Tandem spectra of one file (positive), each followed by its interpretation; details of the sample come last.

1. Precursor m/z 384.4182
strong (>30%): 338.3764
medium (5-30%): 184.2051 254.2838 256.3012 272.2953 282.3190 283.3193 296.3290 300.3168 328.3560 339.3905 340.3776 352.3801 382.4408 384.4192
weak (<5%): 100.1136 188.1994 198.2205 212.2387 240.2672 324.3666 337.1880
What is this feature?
Tentative composition C25H54NO+. This scan alone may not settle the call. It comes off at 713 s.

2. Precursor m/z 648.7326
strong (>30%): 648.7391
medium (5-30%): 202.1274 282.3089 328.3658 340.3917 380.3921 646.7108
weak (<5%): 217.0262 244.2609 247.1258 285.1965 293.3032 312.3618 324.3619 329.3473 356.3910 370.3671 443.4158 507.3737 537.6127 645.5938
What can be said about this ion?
Tentative composition C45H94N+. This scan alone may not settle the call. It comes off at 714 s.

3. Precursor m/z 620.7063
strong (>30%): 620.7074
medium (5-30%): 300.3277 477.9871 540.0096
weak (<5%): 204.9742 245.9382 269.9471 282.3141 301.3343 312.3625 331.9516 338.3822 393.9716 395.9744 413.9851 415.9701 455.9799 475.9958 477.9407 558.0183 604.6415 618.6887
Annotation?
Likely inorganic or metal-containing ion. This scan alone may not settle the call. Estimated probability 0.77. It comes off at 722 s.

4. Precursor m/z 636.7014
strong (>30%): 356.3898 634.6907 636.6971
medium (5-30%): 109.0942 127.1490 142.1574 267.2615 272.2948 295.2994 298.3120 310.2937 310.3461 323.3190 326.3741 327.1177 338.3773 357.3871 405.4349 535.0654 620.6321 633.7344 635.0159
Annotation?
Ranked ion formulas (unconfirmed): C43H90NO+ (score 0.79, explains 52%). Assuming C43H90NO+: fragment formulas: 356.3898 C23H50NO+, 298.3120 C19H40NO+, 295.2994 C20H39O+, 272.2948 C17H38NO+, 127.1490 C9H19+. It comes off at 722 s.

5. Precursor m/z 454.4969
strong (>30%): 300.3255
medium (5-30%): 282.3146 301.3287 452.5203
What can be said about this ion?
Tentative composition C30H64NO+. This scan alone may not settle the call. It comes off at 726 s.

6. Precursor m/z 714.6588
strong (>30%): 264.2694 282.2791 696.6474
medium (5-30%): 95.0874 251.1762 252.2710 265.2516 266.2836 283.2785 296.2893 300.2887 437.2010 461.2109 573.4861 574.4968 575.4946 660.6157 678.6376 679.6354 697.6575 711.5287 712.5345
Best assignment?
Ion formula C43H88NO6+; adduct and structure open. This scan alone may not settle the call. It comes off at 730 s.

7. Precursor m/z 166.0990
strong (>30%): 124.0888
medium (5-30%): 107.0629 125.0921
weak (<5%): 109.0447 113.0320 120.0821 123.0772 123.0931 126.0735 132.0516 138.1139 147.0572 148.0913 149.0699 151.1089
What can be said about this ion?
Neutral losses: C2H2O to 124.0888. Ranked ion formulas (unconfirmed): C6H17NO2P+ (score 0.09, explains 38%). It comes off at 732 s.

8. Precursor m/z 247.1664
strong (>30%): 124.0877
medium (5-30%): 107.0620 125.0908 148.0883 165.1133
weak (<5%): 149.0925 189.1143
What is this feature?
Tentative composition C12H19N6+. Estimated probability 0.74. It comes off at 735 s.
Annotated peaks: 124.0877 = C6H10N3+ (loss of C6H9N3); 148.0883 = C8H10N3+ (loss of C4H9N3); 165.1133 = C8H13N4+ (loss of C4H6N2)

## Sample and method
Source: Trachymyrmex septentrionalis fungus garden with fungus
MS platform: maXis
Extract: dichloromethane-methanol 2:1
Strain: JKS1884
Method: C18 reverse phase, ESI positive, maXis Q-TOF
Material: fungus garden
Title: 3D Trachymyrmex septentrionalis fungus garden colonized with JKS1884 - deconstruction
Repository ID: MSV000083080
